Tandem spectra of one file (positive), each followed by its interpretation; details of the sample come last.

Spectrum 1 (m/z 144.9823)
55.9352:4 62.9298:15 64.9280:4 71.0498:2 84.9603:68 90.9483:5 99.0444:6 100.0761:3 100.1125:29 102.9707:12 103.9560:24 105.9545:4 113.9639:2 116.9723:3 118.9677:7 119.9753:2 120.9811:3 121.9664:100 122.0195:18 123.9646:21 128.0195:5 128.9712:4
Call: Reads as inorganic or metal-containing ion. tR 9.3 min.

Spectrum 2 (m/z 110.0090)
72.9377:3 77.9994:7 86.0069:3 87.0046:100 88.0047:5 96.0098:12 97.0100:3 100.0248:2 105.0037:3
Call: Likely magnesium adduct ion: MgC3H4NO2+. A better scan would help confirm this. tR 9.2 min.

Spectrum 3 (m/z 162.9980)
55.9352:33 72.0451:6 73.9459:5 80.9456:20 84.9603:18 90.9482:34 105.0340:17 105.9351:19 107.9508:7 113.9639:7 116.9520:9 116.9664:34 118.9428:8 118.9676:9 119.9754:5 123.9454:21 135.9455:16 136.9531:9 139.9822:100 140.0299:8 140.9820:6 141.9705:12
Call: Reads as inorganic or metal-containing ion. tR 9.4 min.

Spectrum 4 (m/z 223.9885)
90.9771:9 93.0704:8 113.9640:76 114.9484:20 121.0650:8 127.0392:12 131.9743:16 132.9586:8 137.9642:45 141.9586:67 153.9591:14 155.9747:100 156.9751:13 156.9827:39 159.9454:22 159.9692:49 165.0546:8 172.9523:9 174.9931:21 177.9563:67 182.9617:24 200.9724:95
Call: Reads as inorganic or metal-containing ion. tR 9.4 min.

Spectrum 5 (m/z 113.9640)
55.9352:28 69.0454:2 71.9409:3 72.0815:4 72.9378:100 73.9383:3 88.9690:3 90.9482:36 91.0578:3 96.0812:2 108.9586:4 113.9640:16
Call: Likely iron adduct ion: FeC2H4NO+. tR 9.2 min.

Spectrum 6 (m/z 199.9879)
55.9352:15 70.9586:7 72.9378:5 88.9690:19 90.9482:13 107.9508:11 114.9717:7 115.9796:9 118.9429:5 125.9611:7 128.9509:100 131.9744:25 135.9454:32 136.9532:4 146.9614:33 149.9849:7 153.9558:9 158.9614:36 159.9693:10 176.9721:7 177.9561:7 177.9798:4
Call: Reads as inorganic or metal-containing ion. tR 9.4 min.

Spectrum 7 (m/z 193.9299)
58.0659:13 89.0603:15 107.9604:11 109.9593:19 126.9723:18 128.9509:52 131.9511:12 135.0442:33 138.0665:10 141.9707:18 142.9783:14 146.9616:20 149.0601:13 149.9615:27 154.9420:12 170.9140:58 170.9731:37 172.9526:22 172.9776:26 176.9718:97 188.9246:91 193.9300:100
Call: Reads as inorganic or metal-containing ion. tR 9.2 min.

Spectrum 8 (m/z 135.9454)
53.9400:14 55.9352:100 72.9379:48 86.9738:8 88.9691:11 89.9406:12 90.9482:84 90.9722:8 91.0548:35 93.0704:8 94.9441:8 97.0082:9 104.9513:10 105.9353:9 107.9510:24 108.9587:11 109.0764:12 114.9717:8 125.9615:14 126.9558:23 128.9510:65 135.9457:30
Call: Reads as inorganic or metal-containing ion. tR 9.3 min.

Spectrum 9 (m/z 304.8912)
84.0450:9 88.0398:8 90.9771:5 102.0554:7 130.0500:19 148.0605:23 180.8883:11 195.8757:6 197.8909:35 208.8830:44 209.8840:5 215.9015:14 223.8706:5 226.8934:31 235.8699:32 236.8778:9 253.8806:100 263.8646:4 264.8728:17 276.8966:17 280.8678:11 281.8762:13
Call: Reads as inorganic or metal-containing ion. tR 9.4 min.

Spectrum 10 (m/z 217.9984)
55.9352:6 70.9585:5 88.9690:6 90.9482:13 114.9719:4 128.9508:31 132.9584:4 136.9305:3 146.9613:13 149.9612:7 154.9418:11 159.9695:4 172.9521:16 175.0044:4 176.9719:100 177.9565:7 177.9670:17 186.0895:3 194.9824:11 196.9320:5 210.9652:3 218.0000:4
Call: Reads as inorganic or metal-containing ion. tR 9.4 min.

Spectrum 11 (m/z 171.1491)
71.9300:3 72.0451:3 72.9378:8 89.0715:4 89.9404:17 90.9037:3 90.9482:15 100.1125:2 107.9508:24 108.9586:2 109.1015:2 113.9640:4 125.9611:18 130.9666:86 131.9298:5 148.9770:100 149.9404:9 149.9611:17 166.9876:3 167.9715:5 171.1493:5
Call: Ion formula probably C9H19N2O+. Much of the strong signal is not assigned to this ion. tR 9.2 min.

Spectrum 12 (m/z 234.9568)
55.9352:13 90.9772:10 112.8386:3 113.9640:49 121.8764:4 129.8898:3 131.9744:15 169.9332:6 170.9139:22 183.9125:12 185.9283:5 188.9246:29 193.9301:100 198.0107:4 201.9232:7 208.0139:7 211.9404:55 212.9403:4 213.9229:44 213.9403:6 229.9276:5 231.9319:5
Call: Reads as inorganic or metal-containing ion. tR 9.2 min.

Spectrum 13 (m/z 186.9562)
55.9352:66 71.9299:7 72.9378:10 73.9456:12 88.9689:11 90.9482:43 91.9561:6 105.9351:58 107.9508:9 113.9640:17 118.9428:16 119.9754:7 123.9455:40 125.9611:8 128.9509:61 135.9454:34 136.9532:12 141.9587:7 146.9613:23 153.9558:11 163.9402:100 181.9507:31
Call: Reads as inorganic or metal-containing ion. tR 9.2 min.

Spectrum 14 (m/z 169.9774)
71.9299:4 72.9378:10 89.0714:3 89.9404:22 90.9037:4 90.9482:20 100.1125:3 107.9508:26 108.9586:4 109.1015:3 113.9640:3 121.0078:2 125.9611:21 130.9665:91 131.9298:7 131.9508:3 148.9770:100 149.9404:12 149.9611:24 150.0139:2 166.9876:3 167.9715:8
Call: Reads as inorganic or metal-containing ion. tR 9.3 min.

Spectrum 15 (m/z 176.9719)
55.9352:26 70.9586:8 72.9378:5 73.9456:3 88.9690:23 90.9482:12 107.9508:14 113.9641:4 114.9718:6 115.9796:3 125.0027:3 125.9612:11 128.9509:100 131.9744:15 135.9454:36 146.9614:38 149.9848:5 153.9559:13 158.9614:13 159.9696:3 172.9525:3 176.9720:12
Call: Reads as inorganic or metal-containing ion. tR 9.3 min.

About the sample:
Organism: Homo sapiens
Mass spectrometer: Q Exactive
Study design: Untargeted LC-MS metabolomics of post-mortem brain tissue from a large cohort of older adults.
Material: brain tissue
Project: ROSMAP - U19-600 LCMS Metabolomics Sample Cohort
Keywords: brain
